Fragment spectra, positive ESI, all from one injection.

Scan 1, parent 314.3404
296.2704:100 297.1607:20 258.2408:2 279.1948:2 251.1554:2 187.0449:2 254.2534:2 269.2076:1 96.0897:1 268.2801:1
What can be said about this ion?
Ion formula probably C20H44NO+. Much of the strong signal is not assigned to this ion. Retention time: 2646 s.

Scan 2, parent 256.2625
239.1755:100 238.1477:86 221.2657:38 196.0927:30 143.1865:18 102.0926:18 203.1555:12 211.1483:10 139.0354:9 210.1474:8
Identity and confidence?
Ion formula probably C16H34NO+. This scan alone may not settle the call. Much of the strong signal is not assigned to this ion. Retention time: 2644 s.

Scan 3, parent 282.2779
282.2787:100[C18H36NO+ precursor] 247.2418:36[C18H31+ (loss of H2O + NH3)] 265.2524:31[C18H33O+ (loss of NH3)] 97.1009:13[C7H13+] 135.1167:11[C10H15+] 149.1324:11[C11H17+] 114.0912:10[C6H12NO+] 111.1166:10[C8H15+] 128.1069:9[C7H14NO+] 95.0852:8[C7H11+]
What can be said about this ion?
A weak lead: FA 18:1 amide, C18H35NO, [M+H]+. Retention time: 2660 s.

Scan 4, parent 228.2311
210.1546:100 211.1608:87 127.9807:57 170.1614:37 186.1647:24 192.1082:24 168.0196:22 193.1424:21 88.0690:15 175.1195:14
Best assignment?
Ion formula probably C14H30NO+. Much of the strong signal is not assigned to this ion. Retention time: 2638 s.

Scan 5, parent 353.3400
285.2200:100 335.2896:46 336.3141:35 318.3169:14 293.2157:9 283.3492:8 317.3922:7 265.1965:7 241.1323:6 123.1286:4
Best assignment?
Composition C23H45O2+; not identified further. This scan alone may not settle the call. Much of the strong signal is not assigned to this ion. Retention time: 2618 s.

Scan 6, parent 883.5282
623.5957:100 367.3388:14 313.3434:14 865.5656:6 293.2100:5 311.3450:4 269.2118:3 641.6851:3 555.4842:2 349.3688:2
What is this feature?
Composition C47H80O13P+; not identified further. This scan alone may not settle the call. Much of the strong signal is not assigned to this ion. Retention time: 2623 s.

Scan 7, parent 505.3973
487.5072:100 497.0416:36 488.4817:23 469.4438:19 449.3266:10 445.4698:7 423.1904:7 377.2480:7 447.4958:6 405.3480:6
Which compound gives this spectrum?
Ion formula probably C30H53N2O4+. This scan alone may not settle the call. Retention time: 2683 s.

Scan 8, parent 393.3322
393.3360:100[C25H45O3+ precursor] 123.1166:13[C9H15+] 109.1008:12[C8H13+] 137.1324:12[C10H17+] 95.0850:10[C7H11+] 217.0177:7 151.1483:7[C11H19+] 111.1168:6[C8H15+] 183.1382:6[C11H19O2+] 97.1006:6[C7H13+]
Which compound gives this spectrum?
Ion C25H45O3+, likely [M+H]+ of C25H44O3; structure open. Retention time: 2621 s.

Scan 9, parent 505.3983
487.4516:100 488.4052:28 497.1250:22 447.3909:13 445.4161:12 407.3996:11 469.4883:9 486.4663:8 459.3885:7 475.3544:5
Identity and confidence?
Ion formula probably C30H53N2O4+. This scan alone may not settle the call. Retention time: 2616 s.

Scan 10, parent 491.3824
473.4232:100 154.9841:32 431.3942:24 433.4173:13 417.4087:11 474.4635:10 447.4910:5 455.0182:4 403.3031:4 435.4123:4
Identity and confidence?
Ion formula probably C29H51N2O4+. This scan alone may not settle the call. Much of the strong signal is not assigned to this ion. Retention time: 2634 s.

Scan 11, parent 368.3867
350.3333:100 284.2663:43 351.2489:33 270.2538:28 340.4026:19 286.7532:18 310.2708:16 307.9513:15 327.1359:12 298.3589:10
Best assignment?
Ion formula probably C24H50NO+. This scan alone may not settle the call. Retention time: 2631 s.

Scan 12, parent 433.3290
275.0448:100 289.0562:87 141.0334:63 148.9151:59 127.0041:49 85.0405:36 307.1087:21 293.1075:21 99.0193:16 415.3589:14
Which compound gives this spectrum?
Ion formula probably C27H45O4+. This scan alone may not settle the call. Much of the strong signal is not assigned to this ion. Retention time: 2652 s.

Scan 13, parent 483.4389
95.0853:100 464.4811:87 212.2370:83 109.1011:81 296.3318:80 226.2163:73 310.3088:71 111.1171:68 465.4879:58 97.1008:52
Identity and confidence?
Ion formula probably C30H59O4+. This scan alone may not settle the call. Retention time: 2679 s.

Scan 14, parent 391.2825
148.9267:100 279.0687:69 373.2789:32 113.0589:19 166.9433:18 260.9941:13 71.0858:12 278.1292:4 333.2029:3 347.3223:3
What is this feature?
Ion formula probably C24H39O4+. Much of the strong signal is not assigned to this ion. Retention time: 2628 s.

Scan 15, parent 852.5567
286.9787:100[C6H8O11P+] 634.5222:23[C35H72NO8+] 834.7332:22 653.7535:22 765.6225:16 793.6484:13 416.2274:11[C20H34NO8+] 635.5506:10[C40H76O3P+] 597.4346:7[C34H61O8+] 835.7743:7
Best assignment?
Ion formula probably C43H83NO13P+. Another ion of the same compound would help confirm this. Retention time: 2635 s.

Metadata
Species: Homo sapiens
Mass spectrometer: LTQ Orbitrap Velos
Preparation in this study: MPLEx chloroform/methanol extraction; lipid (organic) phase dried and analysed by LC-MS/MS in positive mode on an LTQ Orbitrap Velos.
Time: 18 hours
Treatment: MERS-CoV delta16 mutant infection
Material: Calu-3 2B4 cells
Method: lipidomics, positive mode
Study: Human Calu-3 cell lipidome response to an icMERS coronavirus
